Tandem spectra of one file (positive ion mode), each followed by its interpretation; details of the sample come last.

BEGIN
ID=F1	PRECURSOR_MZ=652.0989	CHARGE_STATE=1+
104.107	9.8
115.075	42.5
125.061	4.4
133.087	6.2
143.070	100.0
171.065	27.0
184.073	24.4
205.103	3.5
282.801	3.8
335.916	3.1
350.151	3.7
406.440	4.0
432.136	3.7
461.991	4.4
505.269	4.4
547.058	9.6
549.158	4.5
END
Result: Small ions: 143.070 C7H11O3+, 115.075 C6H11O2+, 104.107 C5H14NO+. No confident formula. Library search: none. Retention 984 s.

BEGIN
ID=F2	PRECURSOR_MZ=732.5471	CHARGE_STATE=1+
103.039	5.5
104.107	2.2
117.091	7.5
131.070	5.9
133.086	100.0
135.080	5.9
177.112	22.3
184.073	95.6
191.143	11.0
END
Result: Small ions: 135.080 C9H11O+, 133.086 C6H13O3+, 131.070 C6H11O3+, 117.091 C6H13O2+, 103.039 C4H7O3+. Often a marker: 133.086 (polyethylene glycol unit); isomers are possible. No confident formula. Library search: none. Retention 933 s.

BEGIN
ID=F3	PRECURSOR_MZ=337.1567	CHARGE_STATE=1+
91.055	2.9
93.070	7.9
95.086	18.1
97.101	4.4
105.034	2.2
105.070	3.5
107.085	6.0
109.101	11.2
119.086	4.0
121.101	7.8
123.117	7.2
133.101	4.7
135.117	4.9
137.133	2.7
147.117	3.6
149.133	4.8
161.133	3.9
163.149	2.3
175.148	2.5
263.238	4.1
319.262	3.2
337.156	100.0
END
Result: Small ions: 163.149 C12H19+, 161.133 C12H17+, 149.133 C11H17+, 147.117 C11H15+, 137.133 C10H17+, 135.117 C10H15+, 133.101 C10H13+, 123.117 C9H15+, 121.101 C9H13+, 119.086 C9H11+, 109.101 C8H13+, 107.085 C8H11+, 105.070 C8H9+, 97.101 C7H13+, 95.086 C7H11+, 93.070 C7H9+, 91.055 C7H7+. Often a marker: 91.055 (benzyl or tropylium); isomers are possible. Formula candidates: C18H26O4P+ (92% of fragment height). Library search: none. Retention 928 s.

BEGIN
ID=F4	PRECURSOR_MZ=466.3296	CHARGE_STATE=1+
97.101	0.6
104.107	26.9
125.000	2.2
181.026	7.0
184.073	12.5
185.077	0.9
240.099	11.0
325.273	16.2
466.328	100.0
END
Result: Ion C23H49NO6P+, likely [M+H]+ of C23H48NO6P; structure open. Retention 945 s.
Peaks: 466.328 precursor | 325.273 C20H37O3+ (C3H12NO3P lost) | 240.099 C8H19NO5P+ | 184.073 C5H15NO4P+ | 181.026 C5H10O5P+ | 125.000 C2H6O4P+ | 104.107 C5H14NO+

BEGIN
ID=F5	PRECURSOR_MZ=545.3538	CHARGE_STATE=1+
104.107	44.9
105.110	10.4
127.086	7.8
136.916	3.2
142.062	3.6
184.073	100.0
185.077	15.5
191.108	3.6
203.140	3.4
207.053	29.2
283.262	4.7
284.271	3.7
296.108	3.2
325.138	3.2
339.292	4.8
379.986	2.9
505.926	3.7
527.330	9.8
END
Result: Small ions: 127.086 C6H11N2O+, 104.107 C5H14NO+. Often a marker: 104.107 (choline); isomers are possible. No confident formula. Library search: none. Retention 971 s.

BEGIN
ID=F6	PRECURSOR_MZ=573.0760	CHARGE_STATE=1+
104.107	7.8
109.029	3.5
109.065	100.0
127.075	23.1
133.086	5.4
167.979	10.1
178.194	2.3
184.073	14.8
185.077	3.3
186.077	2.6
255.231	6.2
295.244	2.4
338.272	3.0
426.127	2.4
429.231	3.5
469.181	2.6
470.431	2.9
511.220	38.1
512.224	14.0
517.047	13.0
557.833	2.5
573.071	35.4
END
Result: Small ions: 127.075 C7H11O2+, 109.065 C7H9O+, 104.107 C5H14NO+. No confident formula. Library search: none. Retention 967 s.

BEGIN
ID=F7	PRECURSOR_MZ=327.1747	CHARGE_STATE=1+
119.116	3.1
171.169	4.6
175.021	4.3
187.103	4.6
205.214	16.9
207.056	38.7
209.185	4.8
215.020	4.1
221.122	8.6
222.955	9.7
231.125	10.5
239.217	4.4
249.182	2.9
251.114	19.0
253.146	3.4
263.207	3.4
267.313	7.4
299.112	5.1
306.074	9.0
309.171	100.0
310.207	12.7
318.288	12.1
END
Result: Tentative composition C24H23O+. A better scan would help confirm this. Retention 921 s.

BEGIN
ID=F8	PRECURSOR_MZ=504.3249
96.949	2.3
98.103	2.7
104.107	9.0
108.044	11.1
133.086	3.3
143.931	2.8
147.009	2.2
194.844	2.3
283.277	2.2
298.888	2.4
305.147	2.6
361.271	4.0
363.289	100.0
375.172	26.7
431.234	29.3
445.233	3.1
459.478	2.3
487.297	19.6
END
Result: Tentative composition C29H47NO4P+. A better scan would help confirm this. Retention 962 s.

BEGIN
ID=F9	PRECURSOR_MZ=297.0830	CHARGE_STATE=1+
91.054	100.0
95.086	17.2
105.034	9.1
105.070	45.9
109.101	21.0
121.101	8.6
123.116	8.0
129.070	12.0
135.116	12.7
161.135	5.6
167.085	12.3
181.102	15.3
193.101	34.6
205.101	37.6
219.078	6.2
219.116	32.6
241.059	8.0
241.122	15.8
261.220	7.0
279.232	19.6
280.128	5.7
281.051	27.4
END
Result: Small ions: 129.070 C10H9+, 105.070 C8H9+, 95.086 C7H11+, 91.054 C7H7+. Often a marker: 91.054 (benzyl or tropylium); isomers are possible. No confident formula. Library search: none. Retention 912 s.

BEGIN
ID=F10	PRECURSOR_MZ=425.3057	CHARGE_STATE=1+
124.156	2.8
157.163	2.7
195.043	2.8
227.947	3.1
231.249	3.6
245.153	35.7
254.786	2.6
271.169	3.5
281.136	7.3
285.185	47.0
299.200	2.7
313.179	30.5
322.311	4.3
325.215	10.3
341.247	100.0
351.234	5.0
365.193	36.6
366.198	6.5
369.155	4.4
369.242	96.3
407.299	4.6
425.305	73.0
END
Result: Tentative composition C28H41O3+. Retention 937 s.
Chance of each structure for C28H40O3 [M+H]+: 0.06 CC(C)(C)C1=CC(=C2C=C(C(C)(C)C)C(=O)C3(C(C)(C)C)OC23)C=C(C(C)(C)C)C1=O (in silico) | 0.05 CC(C)(C)C1=CC2(C=C(C(C)(C)C)C1=O)OC21C=C(C(C)(C)C)C(=O)C(C(C)(C)C)=C1 (in silico) | 0.03 CC(C)(C)C1=CC(=C2C=C(C(C)(C)C)C(=O)C(C(C)(C)C)=C2O)C=C(C(C)(C)C)C1=O (in silico) | 0.86 something else
Peaks: 425.305 precursor | 369.242 C24H33O3+ (C4H8 lost) | 341.247 C23H33O2+ (C5H8O lost) | 313.179 C20H25O3+ (C8H16 lost) | 285.185 C19H25O2+ (C9H16O lost) | 245.153 C16H21O2+ (C12H20O lost)

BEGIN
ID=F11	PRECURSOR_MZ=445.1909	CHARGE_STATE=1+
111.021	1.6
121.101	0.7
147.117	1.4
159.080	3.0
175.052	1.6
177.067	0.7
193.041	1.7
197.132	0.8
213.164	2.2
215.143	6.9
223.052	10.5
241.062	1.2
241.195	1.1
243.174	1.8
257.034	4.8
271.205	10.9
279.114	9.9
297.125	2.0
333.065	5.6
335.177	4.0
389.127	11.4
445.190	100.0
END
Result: Neutral losses: C4H8 to 389.127. Small ions: 147.117 C11H15+, 121.101 C9H13+. Formula candidates: C21H35O6P2+ (100% of fragment height). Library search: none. Retention 990 s.

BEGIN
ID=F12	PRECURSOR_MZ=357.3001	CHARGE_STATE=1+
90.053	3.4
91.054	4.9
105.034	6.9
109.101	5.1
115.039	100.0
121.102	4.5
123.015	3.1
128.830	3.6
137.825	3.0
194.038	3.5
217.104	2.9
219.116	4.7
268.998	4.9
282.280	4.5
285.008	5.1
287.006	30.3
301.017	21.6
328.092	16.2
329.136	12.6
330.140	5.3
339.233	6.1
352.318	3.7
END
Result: Ion C21H41O4+, likely [M+H]+ of C21H40O4; structure open. Retention 1012 s.
Peaks: 121.102 C9H13+ | 115.039 C5H7O3+ | 109.101 C8H13+ | 105.034 C7H5O+ | 91.054 C7H7+

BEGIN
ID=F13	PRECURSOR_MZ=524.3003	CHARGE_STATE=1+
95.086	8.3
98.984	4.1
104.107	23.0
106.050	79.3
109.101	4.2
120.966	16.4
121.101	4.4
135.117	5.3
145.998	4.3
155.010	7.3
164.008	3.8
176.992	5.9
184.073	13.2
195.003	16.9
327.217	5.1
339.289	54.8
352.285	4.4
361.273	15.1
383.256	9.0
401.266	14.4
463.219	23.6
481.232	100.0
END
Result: Ion formula C24H47NO9P+; adduct and structure open. Likely class: Glycerophospholipids. Retention 955 s.
Peaks: 401.266 C18H42O7P+ (C6H5NO2 lost) | 383.256 C18H40O6P+ (C6H7NO3 lost) | 361.273 C23H37O3+ (CH10NO6P lost) | 352.285 C21H38NO3+ (C3H9O6P lost) | 339.289 C21H39O3+ (C3H8NO6P lost) | 327.217 C18H31O5+ (C6H16NO4P lost) | 184.073 C5H15NO4P+ | 155.010 C3H8O5P+ | 135.117 C10H15+ | 121.101 C9H13+ | 109.101 C8H13+ | 106.050 C3H8NO3+ | 104.107 C5H14NO+ | 98.984 H4O4P+ | 95.086 C7H11+

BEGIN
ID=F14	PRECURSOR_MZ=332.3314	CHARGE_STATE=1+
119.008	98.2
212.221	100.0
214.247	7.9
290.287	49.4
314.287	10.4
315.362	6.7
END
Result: Ion formula C23H42N+; adduct and structure open. A better scan would help confirm this. Retention 1021 s.

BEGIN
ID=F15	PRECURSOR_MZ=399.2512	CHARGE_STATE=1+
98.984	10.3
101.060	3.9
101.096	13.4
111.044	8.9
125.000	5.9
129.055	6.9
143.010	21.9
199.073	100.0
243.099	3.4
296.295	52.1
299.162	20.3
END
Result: Likely Tri(butoxyethyl)phosphate, CCCCOCCOP(=O)(OCCOCCCC)OCCOCCCC or a close isomer (C18H39O7P, [M+H]+). Retention 983 s.
Chance of each structure for C18H39O7P [M+H]+: 0.45 Tri(butoxyethyl)phosphate, CCCCOCCOP(=O)(OCCOCCCC)OCCOCCCC | 0.55 something else
Peaks: 299.162 C12H28O6P+ (C6H12O lost) | 199.073 C6H16O5P+ | 143.010 C2H8O5P+ | 129.055 C6H9O3+ | 125.000 C2H6O4P+ | 111.044 C6H7O2+ | 101.096 C6H13O+ | 98.984 H4O4P+

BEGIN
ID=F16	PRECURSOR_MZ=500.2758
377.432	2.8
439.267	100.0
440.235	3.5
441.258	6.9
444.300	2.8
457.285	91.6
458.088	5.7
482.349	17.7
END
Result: Ion formula C23H44NNaO7P+; adduct and structure open. A better scan would help confirm this. Retention 931 s.

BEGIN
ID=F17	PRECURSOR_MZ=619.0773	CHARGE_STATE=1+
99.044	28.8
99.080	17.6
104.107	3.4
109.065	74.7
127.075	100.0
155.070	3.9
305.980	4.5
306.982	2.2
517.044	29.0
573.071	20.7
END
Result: Neutral losses: CH2O2 to 573.071. Small ions: 127.075 C7H11O2+, 109.065 C7H9O+, 99.080 C6H11O+, 99.044 C5H7O2+. No confident formula. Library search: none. Retention 1019 s.

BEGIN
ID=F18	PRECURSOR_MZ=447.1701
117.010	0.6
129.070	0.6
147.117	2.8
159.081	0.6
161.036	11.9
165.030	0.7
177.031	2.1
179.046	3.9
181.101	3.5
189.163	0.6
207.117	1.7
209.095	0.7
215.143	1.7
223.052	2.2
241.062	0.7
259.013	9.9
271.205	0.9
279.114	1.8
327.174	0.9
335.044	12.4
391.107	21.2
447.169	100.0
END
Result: Ion C21H27N4O5S+, likely [M+H]+ of C21H26N4O5S; structure open. A better scan would help confirm this. Retention 961 s.
Chance of each structure for C21H26N4O5S [M+H]+: 0.30 Ersentilide, CS(=O)(=O)Nc1ccc(OCC(O)CNCCOc2ccc(-n3ccnc3)cc2)cc1 | 0.70 something else
Peaks: 447.169 precursor | 391.107 C17H19N4O5S+ (C4H8 lost) | 335.044 C13H11N4O5S+ (C8H16 lost) | 271.205 C19H27O+ (C2N4O4S lost) | 259.013 C7H7N4O5S+ (C14H20 lost) | 215.143 C15H19O+ | 147.117 C11H15+

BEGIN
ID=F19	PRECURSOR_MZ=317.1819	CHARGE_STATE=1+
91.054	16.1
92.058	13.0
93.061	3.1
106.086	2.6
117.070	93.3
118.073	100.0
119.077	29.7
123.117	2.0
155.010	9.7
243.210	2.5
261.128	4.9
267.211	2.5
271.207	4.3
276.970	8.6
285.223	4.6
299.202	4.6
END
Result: Tentative composition C13H25N4O5+. This spectrum alone may not be enough to confirm it. Retention 957 s.
Chance of each structure for C13H24N4O5 [M+H]+: 0.17 Gly-Gln-Ile, CCC(C)C(NC(=O)C(CCC(N)=O)NC(=O)CN)C(=O)O | 0.03 Gly-Gln-Leu, CC(C)CC(NC(=O)C(CCC(N)=O)NC(=O)CN)C(=O)O | 0.80 something else
Peaks: 117.070 C9H9+ | 91.054 C7H7+

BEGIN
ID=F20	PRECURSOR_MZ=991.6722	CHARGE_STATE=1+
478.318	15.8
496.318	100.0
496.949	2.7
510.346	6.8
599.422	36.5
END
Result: Ion formula C48H101N2O14P2+; adduct and structure open. A better scan would help confirm this. Retention 1035 s.
Peaks: 599.422 C30H65O7P2+ | 510.346 C25H54NO5P2+ | 496.318 C27H47NO5P+ | 478.318 C27H44NO6+

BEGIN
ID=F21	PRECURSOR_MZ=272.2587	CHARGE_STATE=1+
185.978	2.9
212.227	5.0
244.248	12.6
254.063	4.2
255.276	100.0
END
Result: Ion formula C16H34NO2+; adduct and structure open. Some main peaks are unassigned, so the spectrum may be mixed. Retention 982 s.

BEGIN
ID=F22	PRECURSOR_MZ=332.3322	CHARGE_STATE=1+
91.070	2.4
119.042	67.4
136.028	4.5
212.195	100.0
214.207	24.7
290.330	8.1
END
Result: Ion formula C23H42N+; adduct and structure open. A better scan would help confirm this. Retention 951 s.

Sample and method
Organism or sample type: Homo sapiens
Instrument: LTQ Orbitrap Velos
Study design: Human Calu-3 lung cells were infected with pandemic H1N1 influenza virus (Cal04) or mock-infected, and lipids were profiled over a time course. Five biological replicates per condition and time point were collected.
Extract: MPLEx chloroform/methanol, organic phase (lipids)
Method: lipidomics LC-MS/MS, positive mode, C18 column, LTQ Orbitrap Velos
Treatment: mock infection
Strain: Calu-3
Time: 36 h
Material: cultured lung cells, lipid extract
Study: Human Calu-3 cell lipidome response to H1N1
Tags: omics, lipidomics, H7N9
Repository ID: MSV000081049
